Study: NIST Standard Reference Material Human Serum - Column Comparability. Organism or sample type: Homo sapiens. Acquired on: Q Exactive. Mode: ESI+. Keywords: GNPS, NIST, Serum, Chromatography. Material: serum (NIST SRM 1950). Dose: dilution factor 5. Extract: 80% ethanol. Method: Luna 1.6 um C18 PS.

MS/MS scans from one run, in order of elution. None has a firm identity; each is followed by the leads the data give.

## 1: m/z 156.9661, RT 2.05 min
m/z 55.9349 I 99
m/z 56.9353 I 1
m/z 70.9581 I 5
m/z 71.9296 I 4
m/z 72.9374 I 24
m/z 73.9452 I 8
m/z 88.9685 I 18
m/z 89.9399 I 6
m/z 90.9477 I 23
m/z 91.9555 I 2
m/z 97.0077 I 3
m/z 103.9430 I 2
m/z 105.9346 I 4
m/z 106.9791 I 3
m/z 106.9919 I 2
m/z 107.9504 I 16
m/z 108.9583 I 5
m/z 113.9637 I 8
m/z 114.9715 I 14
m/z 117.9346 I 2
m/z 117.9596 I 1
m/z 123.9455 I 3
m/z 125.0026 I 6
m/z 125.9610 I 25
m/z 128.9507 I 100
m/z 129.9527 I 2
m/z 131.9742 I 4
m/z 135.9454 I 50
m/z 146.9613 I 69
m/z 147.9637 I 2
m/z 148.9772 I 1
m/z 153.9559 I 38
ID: Reads as inorganic or metal-containing ion. Confidence 0.80.

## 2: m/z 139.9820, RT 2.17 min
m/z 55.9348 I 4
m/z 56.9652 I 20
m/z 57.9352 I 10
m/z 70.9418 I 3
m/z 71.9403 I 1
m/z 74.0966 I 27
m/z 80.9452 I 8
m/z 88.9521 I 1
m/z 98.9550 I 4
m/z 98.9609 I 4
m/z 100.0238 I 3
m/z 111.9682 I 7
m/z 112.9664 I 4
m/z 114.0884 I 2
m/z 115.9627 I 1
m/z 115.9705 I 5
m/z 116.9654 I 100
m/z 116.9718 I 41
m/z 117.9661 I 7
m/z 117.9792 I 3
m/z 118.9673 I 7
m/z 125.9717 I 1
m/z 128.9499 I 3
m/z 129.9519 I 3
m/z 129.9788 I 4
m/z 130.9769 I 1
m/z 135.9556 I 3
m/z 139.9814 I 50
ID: Reads as inorganic or metal-containing ion. Confidence 0.80.

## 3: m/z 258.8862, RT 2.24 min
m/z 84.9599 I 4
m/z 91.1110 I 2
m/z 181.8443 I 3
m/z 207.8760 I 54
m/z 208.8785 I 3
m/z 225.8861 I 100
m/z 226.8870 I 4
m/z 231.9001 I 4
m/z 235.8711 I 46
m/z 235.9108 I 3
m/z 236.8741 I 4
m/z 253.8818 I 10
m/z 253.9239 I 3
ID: Reads as inorganic or metal-containing ion. Confidence 0.80.

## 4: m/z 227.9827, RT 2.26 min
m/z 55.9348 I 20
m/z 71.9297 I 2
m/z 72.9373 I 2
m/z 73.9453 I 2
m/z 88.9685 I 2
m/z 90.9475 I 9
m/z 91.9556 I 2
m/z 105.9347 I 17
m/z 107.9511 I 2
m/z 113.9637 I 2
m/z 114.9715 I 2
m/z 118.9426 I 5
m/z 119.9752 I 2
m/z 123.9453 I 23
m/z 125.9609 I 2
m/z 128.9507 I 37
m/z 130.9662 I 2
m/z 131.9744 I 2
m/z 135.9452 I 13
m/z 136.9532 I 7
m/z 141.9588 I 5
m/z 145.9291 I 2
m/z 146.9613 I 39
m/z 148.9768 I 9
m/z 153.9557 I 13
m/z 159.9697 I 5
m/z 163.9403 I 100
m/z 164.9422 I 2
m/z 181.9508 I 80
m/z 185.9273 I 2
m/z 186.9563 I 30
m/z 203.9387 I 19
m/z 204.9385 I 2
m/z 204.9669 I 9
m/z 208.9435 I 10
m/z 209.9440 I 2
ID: Reads as inorganic or metal-containing ion. Confidence 0.80.

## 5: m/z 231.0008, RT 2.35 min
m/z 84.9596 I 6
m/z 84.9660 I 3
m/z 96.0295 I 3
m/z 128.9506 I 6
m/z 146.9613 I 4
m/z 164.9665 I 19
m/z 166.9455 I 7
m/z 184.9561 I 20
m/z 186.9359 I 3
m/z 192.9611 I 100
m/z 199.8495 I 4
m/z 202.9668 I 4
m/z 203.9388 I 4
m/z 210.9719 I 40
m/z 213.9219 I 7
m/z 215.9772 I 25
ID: Reads as inorganic or metal-containing ion. Confidence 0.80.

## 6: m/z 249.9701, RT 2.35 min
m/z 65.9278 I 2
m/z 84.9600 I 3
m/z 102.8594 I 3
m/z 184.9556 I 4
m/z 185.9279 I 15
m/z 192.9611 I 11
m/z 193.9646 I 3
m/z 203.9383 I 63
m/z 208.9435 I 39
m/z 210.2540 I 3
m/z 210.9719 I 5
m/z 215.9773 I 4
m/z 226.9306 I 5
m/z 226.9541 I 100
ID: Reads as inorganic or metal-containing ion. Confidence 0.80.

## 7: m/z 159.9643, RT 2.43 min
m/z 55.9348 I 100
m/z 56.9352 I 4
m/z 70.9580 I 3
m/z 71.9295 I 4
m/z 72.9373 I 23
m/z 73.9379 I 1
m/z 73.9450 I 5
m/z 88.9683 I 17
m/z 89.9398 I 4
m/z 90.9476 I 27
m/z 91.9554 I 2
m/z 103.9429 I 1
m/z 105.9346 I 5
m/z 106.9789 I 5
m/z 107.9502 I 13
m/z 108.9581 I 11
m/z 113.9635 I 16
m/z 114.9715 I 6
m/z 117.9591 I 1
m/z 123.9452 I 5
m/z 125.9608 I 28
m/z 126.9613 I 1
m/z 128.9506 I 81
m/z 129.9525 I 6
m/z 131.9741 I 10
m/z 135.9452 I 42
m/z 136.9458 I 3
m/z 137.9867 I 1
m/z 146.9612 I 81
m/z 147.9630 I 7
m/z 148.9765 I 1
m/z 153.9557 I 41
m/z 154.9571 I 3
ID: Reads as inorganic or metal-containing ion. Confidence 0.80.

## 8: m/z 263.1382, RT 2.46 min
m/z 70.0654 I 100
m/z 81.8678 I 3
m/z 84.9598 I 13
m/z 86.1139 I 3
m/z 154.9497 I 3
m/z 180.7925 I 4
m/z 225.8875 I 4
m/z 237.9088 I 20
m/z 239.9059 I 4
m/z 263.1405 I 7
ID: Formula candidates: C14H19N2O3+ (34% of fragment height). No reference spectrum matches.

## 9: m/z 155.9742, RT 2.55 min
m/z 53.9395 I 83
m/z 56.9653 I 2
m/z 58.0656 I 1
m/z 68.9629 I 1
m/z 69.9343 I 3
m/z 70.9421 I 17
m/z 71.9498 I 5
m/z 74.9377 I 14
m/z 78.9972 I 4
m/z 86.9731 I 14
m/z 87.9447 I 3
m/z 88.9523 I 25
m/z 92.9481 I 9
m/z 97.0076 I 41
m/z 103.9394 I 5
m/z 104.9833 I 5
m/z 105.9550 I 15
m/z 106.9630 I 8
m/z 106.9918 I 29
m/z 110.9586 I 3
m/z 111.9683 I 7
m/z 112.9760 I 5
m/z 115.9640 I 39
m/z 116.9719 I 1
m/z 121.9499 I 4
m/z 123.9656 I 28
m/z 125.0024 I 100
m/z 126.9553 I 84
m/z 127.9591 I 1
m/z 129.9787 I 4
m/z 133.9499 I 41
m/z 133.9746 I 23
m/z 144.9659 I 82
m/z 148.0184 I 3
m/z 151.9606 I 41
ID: Reads as inorganic or metal-containing ion. Confidence 0.80.

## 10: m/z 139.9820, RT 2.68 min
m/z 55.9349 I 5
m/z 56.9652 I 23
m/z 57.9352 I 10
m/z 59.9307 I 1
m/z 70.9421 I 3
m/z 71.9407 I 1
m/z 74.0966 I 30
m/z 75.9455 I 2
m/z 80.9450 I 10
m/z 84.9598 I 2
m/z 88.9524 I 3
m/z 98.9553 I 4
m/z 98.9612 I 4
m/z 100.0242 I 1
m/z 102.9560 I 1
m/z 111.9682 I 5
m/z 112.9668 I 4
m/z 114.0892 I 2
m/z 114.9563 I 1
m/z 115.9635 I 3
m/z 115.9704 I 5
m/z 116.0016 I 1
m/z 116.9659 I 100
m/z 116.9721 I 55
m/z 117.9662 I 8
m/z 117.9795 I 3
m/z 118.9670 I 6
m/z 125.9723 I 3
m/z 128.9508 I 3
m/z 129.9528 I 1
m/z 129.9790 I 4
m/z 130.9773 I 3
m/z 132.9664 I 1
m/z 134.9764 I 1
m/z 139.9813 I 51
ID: Reads as inorganic or metal-containing ion. Confidence 0.80.

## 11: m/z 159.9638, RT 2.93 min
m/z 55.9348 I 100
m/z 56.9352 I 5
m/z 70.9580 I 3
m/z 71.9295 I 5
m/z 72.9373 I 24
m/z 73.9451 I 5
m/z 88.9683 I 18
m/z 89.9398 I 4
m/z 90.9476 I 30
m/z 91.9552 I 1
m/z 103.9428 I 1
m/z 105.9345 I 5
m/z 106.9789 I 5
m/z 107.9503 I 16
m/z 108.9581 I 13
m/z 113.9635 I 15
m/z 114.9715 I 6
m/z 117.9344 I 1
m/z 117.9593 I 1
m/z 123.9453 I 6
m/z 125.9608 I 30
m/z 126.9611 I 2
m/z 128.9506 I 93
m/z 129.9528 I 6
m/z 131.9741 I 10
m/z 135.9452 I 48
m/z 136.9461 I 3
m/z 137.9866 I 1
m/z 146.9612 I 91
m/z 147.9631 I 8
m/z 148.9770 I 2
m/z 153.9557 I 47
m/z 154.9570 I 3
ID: Reads as inorganic or metal-containing ion. Confidence 0.80.

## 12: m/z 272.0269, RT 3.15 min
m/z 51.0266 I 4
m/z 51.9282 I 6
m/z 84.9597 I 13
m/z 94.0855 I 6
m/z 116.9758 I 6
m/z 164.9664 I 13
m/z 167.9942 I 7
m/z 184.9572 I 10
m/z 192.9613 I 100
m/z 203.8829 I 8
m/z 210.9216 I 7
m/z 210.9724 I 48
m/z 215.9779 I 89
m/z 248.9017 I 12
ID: Reads as inorganic or metal-containing ion. Confidence 0.80.

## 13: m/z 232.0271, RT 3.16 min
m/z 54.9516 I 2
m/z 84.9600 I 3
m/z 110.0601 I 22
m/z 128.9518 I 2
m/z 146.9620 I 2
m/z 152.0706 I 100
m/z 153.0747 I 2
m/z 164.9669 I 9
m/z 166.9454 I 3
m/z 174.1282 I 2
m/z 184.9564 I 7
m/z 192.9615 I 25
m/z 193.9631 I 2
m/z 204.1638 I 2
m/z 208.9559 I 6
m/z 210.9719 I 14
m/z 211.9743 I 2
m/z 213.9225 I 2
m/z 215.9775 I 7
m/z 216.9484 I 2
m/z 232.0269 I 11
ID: [M+H]+ of C8H9NO5S; best candidate, uncertain: Paracetamol sulfate, CC(=O)Nc1ccc(OS(=O)(=O)O)cc1. This ion alone may not settle the call. Confidence 0.57.
Peak assignments: 110.0601 C6H8NO+; 152.0706 C8H10NO2+; 232.0269 precursor

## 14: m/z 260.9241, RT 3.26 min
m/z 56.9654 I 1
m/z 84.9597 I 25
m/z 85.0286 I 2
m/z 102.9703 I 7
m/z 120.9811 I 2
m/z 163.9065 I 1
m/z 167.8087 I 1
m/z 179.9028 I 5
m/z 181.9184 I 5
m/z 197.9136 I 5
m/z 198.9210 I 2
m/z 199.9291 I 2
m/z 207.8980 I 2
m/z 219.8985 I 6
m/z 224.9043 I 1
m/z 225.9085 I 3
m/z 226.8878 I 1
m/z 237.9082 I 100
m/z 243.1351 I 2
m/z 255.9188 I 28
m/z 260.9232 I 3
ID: Reads as inorganic or metal-containing ion. Confidence 0.80.

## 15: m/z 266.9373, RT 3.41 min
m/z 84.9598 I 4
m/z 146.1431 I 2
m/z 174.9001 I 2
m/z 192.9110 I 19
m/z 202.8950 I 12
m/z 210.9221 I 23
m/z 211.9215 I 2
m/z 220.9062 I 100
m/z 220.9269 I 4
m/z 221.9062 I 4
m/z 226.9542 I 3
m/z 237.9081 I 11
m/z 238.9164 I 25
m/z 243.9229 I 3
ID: Reads as inorganic or metal-containing ion. Confidence 0.80.

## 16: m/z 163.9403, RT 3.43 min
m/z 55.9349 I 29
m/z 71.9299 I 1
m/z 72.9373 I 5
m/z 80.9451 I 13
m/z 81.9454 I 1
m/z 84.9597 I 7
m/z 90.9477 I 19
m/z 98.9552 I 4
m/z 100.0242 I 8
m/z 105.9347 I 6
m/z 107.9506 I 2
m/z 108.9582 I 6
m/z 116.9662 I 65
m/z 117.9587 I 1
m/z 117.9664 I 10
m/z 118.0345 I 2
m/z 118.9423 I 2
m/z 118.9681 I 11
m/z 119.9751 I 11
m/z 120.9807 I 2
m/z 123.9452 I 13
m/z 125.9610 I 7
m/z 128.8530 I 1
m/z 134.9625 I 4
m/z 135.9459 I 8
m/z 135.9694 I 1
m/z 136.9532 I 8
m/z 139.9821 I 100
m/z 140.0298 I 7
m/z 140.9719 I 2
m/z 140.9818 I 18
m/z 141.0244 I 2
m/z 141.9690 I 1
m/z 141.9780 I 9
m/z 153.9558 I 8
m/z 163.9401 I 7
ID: Reads as inorganic or metal-containing ion. Confidence 0.80.
